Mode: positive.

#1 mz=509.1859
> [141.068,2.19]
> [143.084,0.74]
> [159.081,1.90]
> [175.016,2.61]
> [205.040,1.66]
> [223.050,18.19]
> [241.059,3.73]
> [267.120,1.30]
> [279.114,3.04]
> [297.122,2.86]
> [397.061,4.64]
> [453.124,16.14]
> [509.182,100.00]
Reads as metal adduct ion. Confidence 0.66. Observed at 285 s.

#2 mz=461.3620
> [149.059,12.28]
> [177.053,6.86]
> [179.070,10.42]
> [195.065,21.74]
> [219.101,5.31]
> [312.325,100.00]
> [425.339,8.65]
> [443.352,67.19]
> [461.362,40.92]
Losses from the precursor: H2O to 443.352. Main product ions: 443.352 C29H47O3+, 195.065 C10H11O4+. Likely formula C29H48O4 ([M+H]+, ion C29H49O4+). Likely class: Prenol lipids. Confidence 0.86. Observed at 269 s.
Candidates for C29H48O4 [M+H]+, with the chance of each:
- 18% Cc1c(C)c2c(c(C(=O)O)c1O)CCC(C)(CCCC(C)CCCC(C)CCCC(C)C)O2
- 13% Cc1c(O)c(C)c(C(=O)O)c2c1CCC(C)(CCCC(C)CCCC(C)CCCC(C)C)O2
- 3% Cc1c(O)c(C(=O)O)c(C)c2c1CCC(C)(CCCC(C)CCCC(C)CCCC(C)C)O2 (in silico)
- 66% not listed

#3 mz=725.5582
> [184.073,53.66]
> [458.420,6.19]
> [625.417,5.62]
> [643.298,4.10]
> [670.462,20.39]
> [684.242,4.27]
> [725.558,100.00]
Likely formula C41H77N2O6P ([M+H]+, ion C41H78N2O6P+). Confidence 0.73. Observed at 302 s.

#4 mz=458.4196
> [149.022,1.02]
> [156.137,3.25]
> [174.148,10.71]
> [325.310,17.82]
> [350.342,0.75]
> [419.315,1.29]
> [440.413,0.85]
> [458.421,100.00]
Best ion formula, uncertain: C27H56NO4+. This scan alone may not settle the call. Confidence 0.77. Observed at 301 s.

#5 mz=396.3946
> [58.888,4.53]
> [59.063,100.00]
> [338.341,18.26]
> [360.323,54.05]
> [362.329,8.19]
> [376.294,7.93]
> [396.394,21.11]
Best ion formula, uncertain: C24H50N3O+. This ion alone may not settle the call. Much of the strong signal is not assigned to this ion. Observed at 273 s.

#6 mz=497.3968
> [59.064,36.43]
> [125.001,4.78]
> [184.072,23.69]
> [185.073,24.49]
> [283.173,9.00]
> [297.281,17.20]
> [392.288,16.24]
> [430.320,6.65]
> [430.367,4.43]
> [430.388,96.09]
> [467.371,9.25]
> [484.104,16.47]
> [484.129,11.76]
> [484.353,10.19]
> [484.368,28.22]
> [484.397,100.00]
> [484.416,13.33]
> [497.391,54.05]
Ion formula C28H53N2O5+; adduct and structure open. This ion alone may not settle the call. Observed at 245 s.

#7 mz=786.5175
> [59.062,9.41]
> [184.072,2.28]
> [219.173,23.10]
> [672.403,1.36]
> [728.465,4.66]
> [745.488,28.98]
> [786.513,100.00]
Best ion formula, uncertain: C46H68N5O6+. This ion alone may not settle the call. Confidence 0.79. Observed at 256 s.

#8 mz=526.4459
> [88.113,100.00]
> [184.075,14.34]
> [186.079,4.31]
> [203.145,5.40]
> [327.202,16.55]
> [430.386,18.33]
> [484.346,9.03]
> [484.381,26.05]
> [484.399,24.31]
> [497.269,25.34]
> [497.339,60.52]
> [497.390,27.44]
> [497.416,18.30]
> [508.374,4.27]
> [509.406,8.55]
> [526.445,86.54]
Losses from the precursor: C3H6 to 484.399. Small ions: 88.113 C5H14N+. Observed at 245 s.

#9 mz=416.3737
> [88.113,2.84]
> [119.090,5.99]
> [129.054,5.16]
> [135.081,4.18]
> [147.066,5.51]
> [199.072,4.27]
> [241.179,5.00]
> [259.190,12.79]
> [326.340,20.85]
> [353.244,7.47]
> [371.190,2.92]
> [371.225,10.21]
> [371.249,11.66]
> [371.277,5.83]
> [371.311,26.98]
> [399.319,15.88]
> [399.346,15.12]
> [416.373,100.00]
Losses from the precursor: NH3 to 399.346. Fragment formulas: 399.346 C24H47O4+, 326.340 C21H44NO+, 259.190 C14H27O4+, 147.066 C6H11O4+, 135.081 C9H11O+, 129.054 C6H9O3+. Best ion formula, uncertain: C24H50NO4+. Observed at 255 s.

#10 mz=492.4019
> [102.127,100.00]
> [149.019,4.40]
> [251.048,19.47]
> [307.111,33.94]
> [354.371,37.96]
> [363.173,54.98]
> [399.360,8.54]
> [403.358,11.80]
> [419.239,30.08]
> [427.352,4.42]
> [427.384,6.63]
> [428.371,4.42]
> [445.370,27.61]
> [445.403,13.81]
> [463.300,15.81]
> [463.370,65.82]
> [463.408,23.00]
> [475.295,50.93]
Best ion formula, uncertain: C30H54NO4+. This scan alone may not settle the call. Observed at 304 s.

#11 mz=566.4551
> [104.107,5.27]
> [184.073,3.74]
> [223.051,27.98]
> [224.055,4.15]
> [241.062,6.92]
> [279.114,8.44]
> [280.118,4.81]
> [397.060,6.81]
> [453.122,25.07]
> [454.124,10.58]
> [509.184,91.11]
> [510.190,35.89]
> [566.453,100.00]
Peaks explained: 184.073 C5H15NO4P+, 104.107 C5H14NO+. Best ion formula, uncertain: C30H65NO6P+. Observed at 285 s.

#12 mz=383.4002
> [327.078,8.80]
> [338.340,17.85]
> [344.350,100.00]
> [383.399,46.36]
Losses from the precursor: C2H7N to 338.340. Best ion formula, uncertain: C24H51N2O+. This scan alone may not settle the call. Observed at 271 s.

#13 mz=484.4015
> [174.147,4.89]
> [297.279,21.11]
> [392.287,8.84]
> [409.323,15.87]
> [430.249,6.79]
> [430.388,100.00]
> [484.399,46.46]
Formula candidates: C28H54NO5+, score 0.53. If right, neutral C28H53NO5, [M+H]+. Under C28H54NO5+: fragment formulas: 430.388 C25H52NO4+, 297.279 C19H37O2+. Observed at 245 s.

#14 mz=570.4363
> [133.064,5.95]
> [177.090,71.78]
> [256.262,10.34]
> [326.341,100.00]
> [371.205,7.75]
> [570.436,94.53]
Formula candidates: C32H60NO7+, score 0.39. Observed at 248 s.

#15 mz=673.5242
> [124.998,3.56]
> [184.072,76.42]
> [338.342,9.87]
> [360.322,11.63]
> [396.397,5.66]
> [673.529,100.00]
Likely formula C37H73N2O6P ([M+H]+, ion C37H74N2O6P+). This scan alone may not settle the call. Confidence 0.78. Observed at 273 s.

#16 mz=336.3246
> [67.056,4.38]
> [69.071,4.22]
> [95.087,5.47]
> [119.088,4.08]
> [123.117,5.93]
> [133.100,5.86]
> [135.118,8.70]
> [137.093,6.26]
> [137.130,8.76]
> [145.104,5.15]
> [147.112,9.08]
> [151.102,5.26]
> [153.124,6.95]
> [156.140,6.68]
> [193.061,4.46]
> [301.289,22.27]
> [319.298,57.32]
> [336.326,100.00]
Losses from the precursor: NH3 to 319.298. Best ion formula, uncertain: C22H42NO+. This scan alone may not settle the call. Confidence 0.84. Observed at 260 s.

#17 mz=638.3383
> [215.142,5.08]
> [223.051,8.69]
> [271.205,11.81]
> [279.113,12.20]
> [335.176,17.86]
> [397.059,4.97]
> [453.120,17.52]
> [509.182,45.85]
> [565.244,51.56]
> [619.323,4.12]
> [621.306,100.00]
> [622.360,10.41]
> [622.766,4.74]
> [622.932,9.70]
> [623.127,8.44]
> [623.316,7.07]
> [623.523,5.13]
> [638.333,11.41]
Best ion formula, uncertain: C33H54NO7P2+. Confidence 0.59. Observed at 283 s.
Candidates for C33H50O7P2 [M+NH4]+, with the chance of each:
- 39% CC(C)(C)c1ccc(OP2OCC3(CO2)COP(=O)(Oc2ccc(C(C)(C)C)cc2C(C)(C)C)OC3)c(C(C)(C)C)c1
- 61% not listed

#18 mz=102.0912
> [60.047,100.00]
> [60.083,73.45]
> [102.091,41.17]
Best ion formula, uncertain: C5H12NO+. Observed at 244 s.

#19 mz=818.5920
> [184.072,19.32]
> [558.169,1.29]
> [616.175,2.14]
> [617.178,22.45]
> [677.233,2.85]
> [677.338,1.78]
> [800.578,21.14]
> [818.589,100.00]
Losses from the precursor: H2O to 800.578. Best ion formula, uncertain: C44H85NO10P+. This scan alone may not settle the call. Confidence 0.82. Observed at 261 s.

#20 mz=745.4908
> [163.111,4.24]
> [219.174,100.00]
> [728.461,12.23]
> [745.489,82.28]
Losses from the precursor: NH3 to 728.461. Assigned ions: 728.461 C44H62N3O6+, 219.174 C15H23O+. [M+NH4]+ of C44H61N3O6; best candidate, uncertain: CC(C)(C)c1cc(Cn2c(=O)n(Cc3cc(C(C)(C)C)c(O)c(C(C)(C)C)c3)c(=O)n(Cc3cc(C(C)(C)C)c(O)c(C(C)(C)C)c3)c2=O)ccc1O. Confidence 0.67. Observed at 256 s.
Candidates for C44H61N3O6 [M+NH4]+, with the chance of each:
- 67% CC(C)(C)c1cc(Cn2c(=O)n(Cc3cc(C(C)(C)C)c(O)c(C(C)(C)C)c3)c(=O)n(Cc3cc(C(C)(C)C)c(O)c(C(C)(C)C)c3)c2=O)ccc1O
- 33% not listed

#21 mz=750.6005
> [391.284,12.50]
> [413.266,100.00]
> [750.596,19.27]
Formula candidates: C41H85NO8P+, score 0.69. If right, neutral C41H84NO8P, [M+H]+. Under C41H85NO8P+: peaks explained: 413.266 C19H42O7P+, 391.284 C24H39O4+. Observed at 274 s.

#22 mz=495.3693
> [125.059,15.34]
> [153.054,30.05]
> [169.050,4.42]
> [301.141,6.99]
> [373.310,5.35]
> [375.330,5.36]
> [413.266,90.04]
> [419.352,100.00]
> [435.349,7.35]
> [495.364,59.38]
Best ion formula, uncertain: C29H51O6+. This ion alone may not settle the call. Confidence 0.56. Observed at 298 s.

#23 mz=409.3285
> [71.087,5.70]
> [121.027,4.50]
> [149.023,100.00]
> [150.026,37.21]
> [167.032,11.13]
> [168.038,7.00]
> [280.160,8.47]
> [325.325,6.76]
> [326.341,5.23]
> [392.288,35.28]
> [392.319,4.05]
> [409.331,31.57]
Best ion formula, uncertain: C23H46NaO4+. This ion alone may not settle the call. Observed at 244 s.

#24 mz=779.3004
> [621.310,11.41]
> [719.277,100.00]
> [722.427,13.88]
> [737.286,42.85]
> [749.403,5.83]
Losses from the precursor: C2H2O to 737.286, C2H4O2 to 719.277. Observed at 287 s.

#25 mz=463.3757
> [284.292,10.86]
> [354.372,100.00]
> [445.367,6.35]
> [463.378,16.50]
Best ion formula, uncertain: C29H51O4+. This scan alone may not settle the call. Much of the strong signal is not assigned to this ion. Observed at 303 s.

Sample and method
Sample origin: Mus musculus
Preparation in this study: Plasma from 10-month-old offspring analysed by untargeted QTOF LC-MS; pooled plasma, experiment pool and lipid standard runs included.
Time: 10 months
Material: plasma
Treatment: maternal control diet plus BPA
Dataset: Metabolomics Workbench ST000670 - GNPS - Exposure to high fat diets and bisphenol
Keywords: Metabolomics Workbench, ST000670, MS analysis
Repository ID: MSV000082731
